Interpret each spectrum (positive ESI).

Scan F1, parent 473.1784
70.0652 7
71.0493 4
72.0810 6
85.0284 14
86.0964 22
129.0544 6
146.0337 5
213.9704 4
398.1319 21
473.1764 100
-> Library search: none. No confident formula. Low-mass fragments fit 129.0544 C6H9O3+, 86.0964 C5H12N+, 85.0284 C4H5O2+, 72.0810 C4H10N+, 71.0493 C4H7O+, 70.0652 C4H8N+. Often a marker: 86.0964 (leucine or isoleucine immonium), 70.0652 (proline immonium); isomers are possible. Retention time: 178 s.

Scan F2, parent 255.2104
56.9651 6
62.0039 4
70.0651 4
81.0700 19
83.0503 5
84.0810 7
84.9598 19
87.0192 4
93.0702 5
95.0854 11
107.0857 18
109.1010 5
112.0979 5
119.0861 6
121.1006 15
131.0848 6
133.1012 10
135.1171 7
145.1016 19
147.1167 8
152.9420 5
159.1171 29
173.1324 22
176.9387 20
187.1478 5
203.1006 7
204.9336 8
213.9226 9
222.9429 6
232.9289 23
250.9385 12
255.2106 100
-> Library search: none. No confident formula. Losses from the precursor: C5H8 to 187.1478. Low-mass fragments fit 173.1324 C13H17+, 159.1171 C12H15+, 147.1167 C11H15+, 145.1016 C11H13+, 135.1171 C10H15+, 133.1012 C10H13+, 121.1006 C9H13+, 119.0861 C9H11+, 109.1010 C8H13+, 107.0857 C8H11+, 95.0854 C7H11+, 93.0702 C7H9+, 81.0700 C6H9+. Retention time: 179 s.

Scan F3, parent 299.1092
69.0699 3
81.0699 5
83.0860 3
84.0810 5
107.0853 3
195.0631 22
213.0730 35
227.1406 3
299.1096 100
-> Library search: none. No confident formula. Low-mass fragments fit 107.0853 C8H11+, 84.0810 C5H10N+, 83.0860 C6H11+, 81.0699 C6H9+, 69.0699 C5H9+. Retention time: 183 s.

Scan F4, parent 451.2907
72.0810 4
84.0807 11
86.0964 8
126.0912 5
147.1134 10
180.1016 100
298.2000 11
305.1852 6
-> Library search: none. Formula candidates: C23H39N4O5+ (92% of fragment height). Low-mass fragments fit 147.1134 C6H15N2O2+, 126.0912 C7H12NO+, 86.0964 C5H12N+, 84.0807 C5H10N+. Retention time: 185 s.

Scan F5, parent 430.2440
70.0655 3
72.0809 4 C4H10N+
81.0700 18 C6H9+
84.0809 14 C5H10N+
86.0963 13 C5H12N+
95.0855 3
99.0441 4 C5H7O2+
102.0914 4 C5H12NO+
115.0394 6 C5H7O3+
120.0802 5 C8H10N+
123.1170 23 C9H15+
159.0651 23 C7H11O4+
197.1324 4
216.1232 100 C10H18NO4+
217.1251 4
251.1788 3
267.1712 3
393.2777 4
411.2912 4
430.2447 27 C21H36NO8+ (precursor)
-> Best ion formula, uncertain: C21H36NO8+. Estimated probability 0.58. Retention time: 185 s.
Ranked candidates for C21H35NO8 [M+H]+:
- CC1(C)CC(OC(=O)CCCC(=O)O)CC(C)(C)N1CCOC(=O)CCCC(=O)O (in silico): 0.14
- not listed: 0.86

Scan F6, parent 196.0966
108.0807 68 C7H10N+ (C3H4O3 lost)
113.9638 14
131.9741 8
136.0756 10 C8H10NO+ (C2H4O2 lost)
149.9616 5
150.0914 5 C9H12NO+ (CH2O2 lost)
168.1015 5 C9H14NO2+ (CO lost)
172.9771 2
196.0968 100 C10H14NO3+ (precursor)
-> Likely formula C10H13NO3 ([M+H]+, ion C10H14NO3+). Estimated probability 0.85. Retention time: 188 s.
Ranked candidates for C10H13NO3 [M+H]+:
- 3-(5-formyl-2,4-dimethyl-1H-pyrrol-3-yl)propanoic acid, Cc1[nH]c(C=O)c(C)c1CCC(=O)O: 0.50
- methyl 3-(2-formyl-4-methyl-1H-pyrrol-3-yl)propanoate, COC(=O)CCc1c(C)c[nH]c1C=O: 0.07
- 3-(4-ethyl-5-formyl-1H-pyrrol-3-yl)propanoic acid, CCc1c(CCC(=O)O)c[nH]c1C=O: 0.06
- not listed: 0.37

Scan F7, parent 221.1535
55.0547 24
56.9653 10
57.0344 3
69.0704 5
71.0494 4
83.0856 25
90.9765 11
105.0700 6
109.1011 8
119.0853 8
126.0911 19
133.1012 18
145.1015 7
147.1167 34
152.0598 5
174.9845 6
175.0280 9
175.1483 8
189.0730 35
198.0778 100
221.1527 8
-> Composition C14H21O2+; not identified further. Much of the strong signal is not assigned to this ion. Retention time: 189 s.

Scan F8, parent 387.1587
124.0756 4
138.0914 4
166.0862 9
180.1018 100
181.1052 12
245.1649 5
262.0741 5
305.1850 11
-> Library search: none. Formula candidates: C17H27N2O6S+ (91% of fragment height). Retention time: 190 s.

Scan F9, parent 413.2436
107.0492 18 C7H7O+
122.0963 19 C8H12N+
126.0913 3
164.1065 10 C10H14NO+
180.1025 8 C10H14NO2+
182.1176 100 C10H16NO2+
183.1210 5
210.1129 7 C11H16NO3+
247.1804 23 C15H23N2O+ (C9H10O3 lost)
269.1895 6 C19H25O+ (C5H8N2O3 lost)
289.1916 5 C17H25N2O2+ (C7H8O2 lost)
307.2010 52 C17H27N2O3+ (C7H6O lost)
308.2053 3
413.2481 14 C24H33N2O4+ (precursor)
-> Best ion formula, uncertain: C24H33N2O4+. Estimated probability 0.79. Retention time: 190 s.

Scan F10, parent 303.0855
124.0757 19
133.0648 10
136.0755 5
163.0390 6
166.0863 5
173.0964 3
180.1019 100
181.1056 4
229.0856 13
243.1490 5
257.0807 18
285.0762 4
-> Likely formula C16H14O6 ([M+H]+, ion C16H15O6+). Much of the strong signal is not assigned to this ion. Retention time: 193 s.

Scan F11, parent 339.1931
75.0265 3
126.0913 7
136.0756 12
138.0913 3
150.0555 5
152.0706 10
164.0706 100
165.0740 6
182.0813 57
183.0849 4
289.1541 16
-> Composition C20H28NaO3+; not identified further. Another ion of the same compound would help confirm this. Much of the strong signal is not assigned to this ion. Retention time: 198 s.

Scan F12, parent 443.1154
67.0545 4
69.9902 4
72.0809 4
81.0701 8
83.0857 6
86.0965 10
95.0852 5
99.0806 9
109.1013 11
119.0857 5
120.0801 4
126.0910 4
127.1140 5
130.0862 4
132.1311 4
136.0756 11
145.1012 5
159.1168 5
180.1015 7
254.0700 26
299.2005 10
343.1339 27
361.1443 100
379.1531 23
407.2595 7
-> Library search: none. No confident formula. Low-mass fragments fit 136.0756 C8H10NO+, 109.1013 C8H13+, 99.0806 C6H11O+, 86.0965 C5H12N+, 83.0857 C6H11+, 81.0701 C6H9+. Retention time: 198 s.

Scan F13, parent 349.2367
81.0701 27 C6H9+
93.0699 11 C7H9+
95.0856 27 C7H11+
105.0699 32 C8H9+
107.0854 36 C8H11+
109.1011 19 C8H13+
119.0858 30 C9H11+
121.1013 11 C9H13+
133.1012 20 C10H13+
135.1169 20 C10H15+
145.1015 37 C11H13+
147.1168 100 C11H15+
149.0963 9 C10H13O+
155.0856 8 C12H11+ (C9H22O4 lost)
159.1172 22 C12H15+ (C9H18O4 lost)
161.0960 8 C11H13O+ (C10H20O3 lost)
169.1007 9 C13H13+ (C8H20O4 lost)
171.1168 20 C13H15+ (C8H18O4 lost)
173.0960 10 C12H13O+ (C9H20O3 lost)
175.1124 10 C12H15O+ (C9H18O3 lost)
190.1235 9
199.1477 8 C15H19+ (C6H14O4 lost)
225.1640 9
253.1956 8 C19H25+ (C2H8O4 lost)
267.1741 20 C19H23O+ (C2H10O3 lost)
269.1897 17 C19H25O+ (C2H8O3 lost)
283.2053 9 C20H27O+ (CH6O3 lost)
285.1840 23 C19H25O2+ (C2H8O2 lost)
295.2063 34 C21H27O+ (3 H2O lost)
301.2163 18 C20H29O2+ (CH4O2 lost)
313.1810 8
313.2156 37 C21H29O2+ (2 H2O lost)
319.2263 11 C20H31O3+ (CH2O lost)
331.1895 27
331.2292 54
349.2382 98 C21H33O4+ (precursor)
-> Likely formula C21H32O4 ([M+H]+, ion C21H33O4+). Estimated probability 0.70. Retention time: 198 s.
Ranked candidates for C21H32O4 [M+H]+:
- Alfadolone, CC12CC(=O)C3C(CCC4CC(O)CCC43C)C1CCC2C(=O)CO: 0.27
- CC(=O)C1(O)CCC2C3CCC4CC(O)CCC4(C)C3C(=O)CC21C: 0.21
- CC(=O)C1CCC2C3CCC4CC(O)C(O)CC4(C)C3C(=O)CC12C: 0.12
- CC(=O)C1CCC2C3CC(=O)C4CC(O)C(O)CC4(C)C3CCC12C: 0.08
- not listed: 0.32

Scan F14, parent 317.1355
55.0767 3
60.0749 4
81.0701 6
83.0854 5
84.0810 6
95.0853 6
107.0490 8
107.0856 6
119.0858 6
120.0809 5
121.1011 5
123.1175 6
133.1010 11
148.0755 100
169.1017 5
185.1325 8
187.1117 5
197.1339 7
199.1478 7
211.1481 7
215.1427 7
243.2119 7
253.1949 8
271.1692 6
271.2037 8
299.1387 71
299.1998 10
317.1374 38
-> Best ion formula, uncertain: C16H22NaO5+. A better scan would help confirm this. Much of the strong signal is not assigned to this ion. Retention time: 200 s.

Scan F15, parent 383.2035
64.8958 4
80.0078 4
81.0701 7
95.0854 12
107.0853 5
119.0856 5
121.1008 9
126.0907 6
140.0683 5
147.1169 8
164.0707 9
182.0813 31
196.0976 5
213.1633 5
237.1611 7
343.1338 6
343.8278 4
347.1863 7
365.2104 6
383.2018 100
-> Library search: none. No confident formula. Low-mass fragments fit 147.1169 C11H15+, 121.1008 C9H13+, 119.0856 C9H11+, 107.0853 C8H11+, 95.0854 C7H11+, 81.0701 C6H9+. Retention time: 200 s.

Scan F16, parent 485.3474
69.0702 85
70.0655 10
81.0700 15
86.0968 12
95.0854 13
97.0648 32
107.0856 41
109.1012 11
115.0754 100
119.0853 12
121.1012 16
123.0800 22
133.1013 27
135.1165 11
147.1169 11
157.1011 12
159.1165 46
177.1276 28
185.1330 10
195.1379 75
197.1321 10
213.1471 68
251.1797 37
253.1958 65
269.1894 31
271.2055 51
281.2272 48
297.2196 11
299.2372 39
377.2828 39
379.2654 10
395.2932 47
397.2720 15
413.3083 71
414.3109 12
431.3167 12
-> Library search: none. No confident formula. Losses from the precursor: 3 H2O to 431.3167. Low-mass fragments fit 159.1165 C12H15+, 157.1011 C12H13+, 147.1169 C11H15+, 135.1165 C10H15+, 133.1013 C10H13+, 123.0800 C8H11O+, 121.1012 C9H13+, 119.0853 C9H11+, 115.0754 C6H11O2+, 109.1012 C8H13+, 107.0856 C8H11+, 97.0648 C6H9O+, 95.0854 C7H11+, 86.0968 C5H12N+, 81.0700 C6H9+, 70.0655 C4H8N+, 69.0702 C5H9+. Retention time: 200 s.

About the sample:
Source: Rattus norvegicus
Instrument: maXis
Material: feces
Method: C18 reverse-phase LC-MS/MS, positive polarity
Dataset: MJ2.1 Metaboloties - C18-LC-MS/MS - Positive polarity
Tags: MJ2.1 metabolites
